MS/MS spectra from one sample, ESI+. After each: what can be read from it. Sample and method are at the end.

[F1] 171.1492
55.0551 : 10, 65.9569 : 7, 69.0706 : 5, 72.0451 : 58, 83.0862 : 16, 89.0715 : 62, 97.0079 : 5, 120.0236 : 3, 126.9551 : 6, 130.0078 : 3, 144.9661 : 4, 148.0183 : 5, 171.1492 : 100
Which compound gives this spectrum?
Small ions: 89.0715 C3H9N2O+, 83.0862 C6H11+. Retention 2.7 min.

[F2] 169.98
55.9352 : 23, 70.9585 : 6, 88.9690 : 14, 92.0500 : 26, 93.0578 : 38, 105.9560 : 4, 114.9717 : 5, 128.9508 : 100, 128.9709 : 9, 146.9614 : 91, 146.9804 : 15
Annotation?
Likely inorganic or metal-containing ion. Estimated probability 0.80. Retention 2.7 min.

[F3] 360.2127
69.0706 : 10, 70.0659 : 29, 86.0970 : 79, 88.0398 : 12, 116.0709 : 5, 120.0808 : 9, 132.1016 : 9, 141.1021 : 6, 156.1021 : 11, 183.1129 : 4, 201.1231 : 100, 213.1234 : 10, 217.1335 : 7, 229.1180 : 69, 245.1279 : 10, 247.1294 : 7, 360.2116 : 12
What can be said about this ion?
Small ions: 156.1021 C8H14NO2+, 141.1021 C7H13N2O+, 120.0808 C8H10N+, 116.0709 C5H10NO2+, 88.0398 C3H6NO2+, 86.0970 C5H12N+. Possible markers: 86.0970 (leucine or isoleucine immonium). Retention 2.2 min.

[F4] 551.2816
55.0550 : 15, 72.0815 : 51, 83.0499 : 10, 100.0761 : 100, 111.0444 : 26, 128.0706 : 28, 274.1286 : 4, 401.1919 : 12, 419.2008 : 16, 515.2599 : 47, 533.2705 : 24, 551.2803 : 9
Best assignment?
Small ions: 128.0706 C6H10NO2+, 111.0444 C6H7O2+, 100.0761 C5H10NO+. Retention 2.8 min.

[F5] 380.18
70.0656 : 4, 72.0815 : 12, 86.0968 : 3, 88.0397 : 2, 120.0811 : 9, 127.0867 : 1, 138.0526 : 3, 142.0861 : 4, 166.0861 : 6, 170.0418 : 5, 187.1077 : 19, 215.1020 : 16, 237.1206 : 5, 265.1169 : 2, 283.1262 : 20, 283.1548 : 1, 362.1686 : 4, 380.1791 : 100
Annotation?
Small ions: 142.0861 C7H12NO2+, 127.0867 C6H11N2O+, 120.0811 C8H10N+, 88.0397 C3H6NO2+, 86.0968 C5H12N+, 70.0656 C4H8N+. Possible markers: 120.0811 (phenylalanine immonium), 86.0968 (leucine or isoleucine immonium), 70.0656 (proline immonium). Retention 2.0 min.

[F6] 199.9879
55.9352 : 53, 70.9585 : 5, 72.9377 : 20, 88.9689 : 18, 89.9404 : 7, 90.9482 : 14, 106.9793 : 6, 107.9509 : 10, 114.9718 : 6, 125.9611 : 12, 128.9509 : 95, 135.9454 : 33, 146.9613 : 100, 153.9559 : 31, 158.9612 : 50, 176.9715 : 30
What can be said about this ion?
Likely inorganic or metal-containing ion. Estimated probability 0.80. Retention 2.7 min.

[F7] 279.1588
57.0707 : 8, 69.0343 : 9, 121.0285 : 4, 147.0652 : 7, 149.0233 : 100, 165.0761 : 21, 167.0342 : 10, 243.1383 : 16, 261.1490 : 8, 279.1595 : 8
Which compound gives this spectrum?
Small ions: 149.0233 C8H5O3+, 147.0652 C6H11O4+. Possible markers: 149.0233 (phthalate). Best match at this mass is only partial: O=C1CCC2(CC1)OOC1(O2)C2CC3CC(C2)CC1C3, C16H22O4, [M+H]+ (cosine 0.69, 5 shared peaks). Retention 2.7 min.

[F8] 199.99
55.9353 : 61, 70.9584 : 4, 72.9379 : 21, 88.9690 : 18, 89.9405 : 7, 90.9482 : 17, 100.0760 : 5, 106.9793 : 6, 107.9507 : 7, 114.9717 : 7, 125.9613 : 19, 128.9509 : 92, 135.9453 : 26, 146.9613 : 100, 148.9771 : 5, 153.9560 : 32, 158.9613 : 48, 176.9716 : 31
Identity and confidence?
Likely inorganic or metal-containing ion. Estimated probability 0.80. Retention 2.9 min.

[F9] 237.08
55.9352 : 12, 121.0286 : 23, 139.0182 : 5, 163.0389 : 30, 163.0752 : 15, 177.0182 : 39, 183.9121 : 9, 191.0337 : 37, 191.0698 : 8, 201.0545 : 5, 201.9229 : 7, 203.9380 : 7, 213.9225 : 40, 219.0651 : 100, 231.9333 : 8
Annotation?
Probably not a sample metabolite as such: calcium adduct ion, CaC8H20NO2Cl+. Estimated probability 0.69. Retention 2.4 min.

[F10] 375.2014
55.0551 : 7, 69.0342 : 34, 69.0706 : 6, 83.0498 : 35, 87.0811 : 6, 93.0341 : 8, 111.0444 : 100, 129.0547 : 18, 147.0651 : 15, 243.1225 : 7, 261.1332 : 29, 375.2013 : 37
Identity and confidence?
Small ions: 129.0547 C6H9O3+, 111.0444 C6H7O2+, 93.0341 C6H5O+, 87.0811 C5H11O+, 83.0498 C5H7O+. Retention 2.5 min.

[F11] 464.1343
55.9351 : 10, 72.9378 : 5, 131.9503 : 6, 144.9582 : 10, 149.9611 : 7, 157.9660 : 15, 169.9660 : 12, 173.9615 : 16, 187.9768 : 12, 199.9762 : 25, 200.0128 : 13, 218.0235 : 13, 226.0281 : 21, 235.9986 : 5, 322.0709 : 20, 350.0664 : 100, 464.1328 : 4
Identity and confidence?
Probably not a sample metabolite as such: iron adduct ion, FeC18H32O10+. Estimated probability 0.67. Retention 2.5 min.

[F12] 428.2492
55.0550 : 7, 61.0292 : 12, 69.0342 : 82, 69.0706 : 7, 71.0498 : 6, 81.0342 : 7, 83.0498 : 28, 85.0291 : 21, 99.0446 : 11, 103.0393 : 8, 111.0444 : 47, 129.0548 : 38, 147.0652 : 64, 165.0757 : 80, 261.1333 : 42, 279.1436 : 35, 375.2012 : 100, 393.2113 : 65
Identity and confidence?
Small ions: 147.0652 C6H11O4+, 129.0548 C6H9O3+, 111.0444 C6H7O2+, 103.0393 C4H7O3+, 99.0446 C5H7O2+, 71.0498 C4H7O+. Retention 2.6 min.

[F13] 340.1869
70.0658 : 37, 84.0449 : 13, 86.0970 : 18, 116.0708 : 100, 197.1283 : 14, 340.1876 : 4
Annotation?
Small ions: 116.0708 C5H10NO2+, 86.0970 C5H12N+, 84.0449 C4H6NO+. Possible markers: 86.0970 (leucine or isoleucine immonium). Retention 2.2 min.

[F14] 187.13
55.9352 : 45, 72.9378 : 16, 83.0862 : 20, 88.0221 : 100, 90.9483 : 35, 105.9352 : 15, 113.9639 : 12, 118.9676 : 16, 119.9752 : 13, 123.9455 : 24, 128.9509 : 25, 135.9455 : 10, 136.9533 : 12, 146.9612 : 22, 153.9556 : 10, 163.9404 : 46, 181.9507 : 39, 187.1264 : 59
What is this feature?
Likely inorganic or metal-containing ion. Estimated probability 0.80. Retention 2.9 min.

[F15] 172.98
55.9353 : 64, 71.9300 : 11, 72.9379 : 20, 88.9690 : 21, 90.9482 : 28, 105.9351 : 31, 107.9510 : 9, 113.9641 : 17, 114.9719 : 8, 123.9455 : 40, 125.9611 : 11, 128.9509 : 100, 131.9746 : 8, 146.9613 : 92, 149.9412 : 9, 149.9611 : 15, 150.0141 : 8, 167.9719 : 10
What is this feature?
Likely inorganic or metal-containing ion. Estimated probability 0.80. Retention 2.7 min.

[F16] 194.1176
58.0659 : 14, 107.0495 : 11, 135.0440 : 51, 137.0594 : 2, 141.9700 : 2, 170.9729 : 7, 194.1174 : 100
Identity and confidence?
Small ions: 107.0495 C7H7O+. Retention 2.3 min.

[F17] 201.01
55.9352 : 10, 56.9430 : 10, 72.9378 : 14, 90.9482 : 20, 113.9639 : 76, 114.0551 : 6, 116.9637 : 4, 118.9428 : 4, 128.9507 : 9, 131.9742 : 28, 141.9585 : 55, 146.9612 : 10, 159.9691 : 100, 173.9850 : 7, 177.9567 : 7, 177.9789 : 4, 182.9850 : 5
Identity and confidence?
Likely inorganic or metal-containing ion. Estimated probability 0.80. Retention 2.5 min.

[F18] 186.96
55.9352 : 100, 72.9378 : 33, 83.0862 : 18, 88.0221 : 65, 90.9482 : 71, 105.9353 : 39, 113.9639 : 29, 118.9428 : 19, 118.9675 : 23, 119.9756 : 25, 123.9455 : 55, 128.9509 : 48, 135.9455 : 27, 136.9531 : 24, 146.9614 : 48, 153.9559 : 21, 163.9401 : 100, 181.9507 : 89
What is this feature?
Likely inorganic or metal-containing ion. Estimated probability 0.80. Retention 2.6 min.

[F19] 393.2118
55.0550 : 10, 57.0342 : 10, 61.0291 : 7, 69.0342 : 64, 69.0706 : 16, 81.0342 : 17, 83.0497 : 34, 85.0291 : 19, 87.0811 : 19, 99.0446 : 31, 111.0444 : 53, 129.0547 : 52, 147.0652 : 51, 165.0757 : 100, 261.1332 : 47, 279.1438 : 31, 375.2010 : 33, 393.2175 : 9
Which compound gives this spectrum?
Small ions: 147.0652 C6H11O4+, 129.0547 C6H9O3+, 111.0444 C6H7O2+, 99.0446 C5H7O2+, 87.0811 C5H11O+, 85.0291 C4H5O2+, 83.0497 C5H7O+. Retention 2.6 min.

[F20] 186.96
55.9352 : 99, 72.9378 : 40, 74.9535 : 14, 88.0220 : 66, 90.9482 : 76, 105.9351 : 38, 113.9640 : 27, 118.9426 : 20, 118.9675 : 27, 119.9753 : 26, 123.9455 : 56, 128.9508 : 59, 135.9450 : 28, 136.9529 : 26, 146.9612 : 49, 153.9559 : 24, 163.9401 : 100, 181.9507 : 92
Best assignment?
Likely inorganic or metal-containing ion. Estimated probability 0.80. Retention 2.1 min.

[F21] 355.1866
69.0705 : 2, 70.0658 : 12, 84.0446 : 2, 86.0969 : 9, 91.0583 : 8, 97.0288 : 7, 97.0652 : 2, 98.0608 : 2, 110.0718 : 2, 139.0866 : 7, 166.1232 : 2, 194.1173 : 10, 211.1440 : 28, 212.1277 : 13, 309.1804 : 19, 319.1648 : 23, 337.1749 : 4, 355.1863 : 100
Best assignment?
Small ions: 166.1232 C10H16NO+, 139.0866 C7H11N2O+, 110.0718 C5H8N3+, 97.0652 C6H9O+, 97.0288 C5H5O2+, 86.0969 C5H12N+, 84.0446 C4H6NO+. Possible markers: 86.0969 (leucine or isoleucine immonium). Retention 2.1 min.

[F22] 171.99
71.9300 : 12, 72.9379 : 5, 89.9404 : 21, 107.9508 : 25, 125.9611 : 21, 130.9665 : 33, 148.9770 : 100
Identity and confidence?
Likely inorganic or metal-containing ion. Estimated probability 0.80. Retention 2.6 min.

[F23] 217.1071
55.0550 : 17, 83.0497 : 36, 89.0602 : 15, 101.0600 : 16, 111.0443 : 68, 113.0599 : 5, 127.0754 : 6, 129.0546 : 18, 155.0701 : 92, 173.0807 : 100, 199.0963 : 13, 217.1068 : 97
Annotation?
Small ions: 129.0546 C6H9O3+, 127.0754 C7H11O2+, 113.0599 C6H9O2+, 111.0443 C6H7O2+, 101.0600 C5H9O2+, 89.0602 C4H9O2+, 83.0497 C5H7O+. Possible markers: 89.0602 (polyethylene glycol unit). Retention 2.2 min.

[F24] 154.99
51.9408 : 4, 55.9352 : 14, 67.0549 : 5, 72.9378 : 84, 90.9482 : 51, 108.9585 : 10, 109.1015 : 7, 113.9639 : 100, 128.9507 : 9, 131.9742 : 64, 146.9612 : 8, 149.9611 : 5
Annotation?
Likely inorganic or metal-containing ion. Estimated probability 0.80. Retention 2.3 min.

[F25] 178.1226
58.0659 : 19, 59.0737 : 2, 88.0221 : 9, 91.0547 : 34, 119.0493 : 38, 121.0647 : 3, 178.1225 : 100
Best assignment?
Small ions: 121.0647 C8H9O+, 91.0547 C7H7+. Possible markers: 91.0547 (benzyl or tropylium). Retention 2.5 min.

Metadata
Organism or sample type: Cladosporium cladosporioides
MS platform: Q Exactive Plus
Preparation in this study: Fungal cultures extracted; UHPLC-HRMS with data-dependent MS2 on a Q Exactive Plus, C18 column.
Method: UHPLC-HRMS ddMS2 C18 Q Exactive Plus
Project: environmental fungi dataset 01
